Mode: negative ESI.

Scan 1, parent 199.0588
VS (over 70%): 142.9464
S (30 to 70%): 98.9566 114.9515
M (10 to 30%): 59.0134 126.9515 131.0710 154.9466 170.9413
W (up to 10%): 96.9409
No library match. Formula: undetermined.

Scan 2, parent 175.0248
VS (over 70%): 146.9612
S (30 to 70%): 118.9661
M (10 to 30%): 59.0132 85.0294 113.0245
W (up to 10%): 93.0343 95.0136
The ion is C6H7O6-. Some main peaks are unassigned, so the spectrum may be mixed.

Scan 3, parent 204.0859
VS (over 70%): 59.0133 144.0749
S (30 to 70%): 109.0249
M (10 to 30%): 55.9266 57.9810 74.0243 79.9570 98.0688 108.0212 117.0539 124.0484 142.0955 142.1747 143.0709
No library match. Formula: undetermined.

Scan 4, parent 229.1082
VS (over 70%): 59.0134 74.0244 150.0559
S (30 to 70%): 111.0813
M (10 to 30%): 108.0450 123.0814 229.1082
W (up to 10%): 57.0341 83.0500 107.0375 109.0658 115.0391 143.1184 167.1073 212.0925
Ion formula probably C11H17O5-. Some main peaks are unassigned, so the spectrum may be mixed.

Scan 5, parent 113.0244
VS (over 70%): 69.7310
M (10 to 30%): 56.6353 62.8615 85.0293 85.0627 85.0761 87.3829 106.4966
Likely formula C5H6O3 ([M-H]-, ion C5H5O3-). Some main peaks are unassigned, so the spectrum may be mixed.

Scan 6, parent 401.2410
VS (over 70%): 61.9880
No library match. Candidate ion formulas, none certain: C18H33N4O6- (score 0.20, explains 51%).

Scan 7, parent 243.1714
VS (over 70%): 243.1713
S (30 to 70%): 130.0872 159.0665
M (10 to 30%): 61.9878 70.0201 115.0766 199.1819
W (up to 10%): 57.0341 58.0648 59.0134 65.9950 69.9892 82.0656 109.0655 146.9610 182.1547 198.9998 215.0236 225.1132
Ion formula probably C12H23N2O3-. Likely class: Carboxylic acids and derivatives.
Annotated peaks: 243.1713 = precursor | 199.1819 = C11H23N2O- (CO2 lost) | 182.1547 = C11H20NO- (CH3NO2 lost) | 130.0872 = C6H12NO2- (C6H11NO lost) | 115.0766 = C6H11O2- (C6H12N2O lost) | 109.0655 = C7H9O- (C5H14N2O2 lost) | 82.0656 = C5H8N- (C7H15NO3 lost) | 59.0134 = C2H3O2- (C10H20N2O lost) | 57.0341 = C3H5O- (C9H18N2O2 lost)

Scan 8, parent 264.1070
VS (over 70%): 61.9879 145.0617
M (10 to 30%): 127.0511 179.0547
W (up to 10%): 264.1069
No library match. Formula: undetermined.

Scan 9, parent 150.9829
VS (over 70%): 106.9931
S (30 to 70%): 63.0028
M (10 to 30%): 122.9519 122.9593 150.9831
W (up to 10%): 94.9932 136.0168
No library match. Formula: undetermined. Mass differences fit C2H4 to 122.9519, CO2 to 106.9931.

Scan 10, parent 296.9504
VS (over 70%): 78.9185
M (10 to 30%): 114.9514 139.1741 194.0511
Likely inorganic or metal-containing ion.

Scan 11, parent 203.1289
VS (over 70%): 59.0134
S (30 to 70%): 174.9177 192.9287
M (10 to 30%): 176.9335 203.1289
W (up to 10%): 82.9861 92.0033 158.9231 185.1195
The ion is C10H19O4-.

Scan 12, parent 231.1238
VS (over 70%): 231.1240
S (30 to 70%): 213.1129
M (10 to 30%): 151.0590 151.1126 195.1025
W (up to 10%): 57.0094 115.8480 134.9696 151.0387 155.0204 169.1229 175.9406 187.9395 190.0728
Likely formula C11H20O5 ([M-H]-, ion C11H19O5-).

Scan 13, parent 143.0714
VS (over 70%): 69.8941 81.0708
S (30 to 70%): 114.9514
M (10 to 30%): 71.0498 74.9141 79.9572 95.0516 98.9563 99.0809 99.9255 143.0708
Likely formula C7H12O3 ([M-H]-, ion C7H11O3-). Some main peaks are unassigned, so the spectrum may be mixed.

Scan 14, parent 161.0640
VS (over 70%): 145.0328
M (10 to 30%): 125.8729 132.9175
Ion formula probably C7H13O2S-.
Annotated peaks: 145.0328 = C6H9O2S- (CH4 lost)

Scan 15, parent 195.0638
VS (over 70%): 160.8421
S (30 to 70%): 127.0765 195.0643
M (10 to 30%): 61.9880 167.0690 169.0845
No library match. Formula: undetermined. Mass differences fit CO to 167.0690.
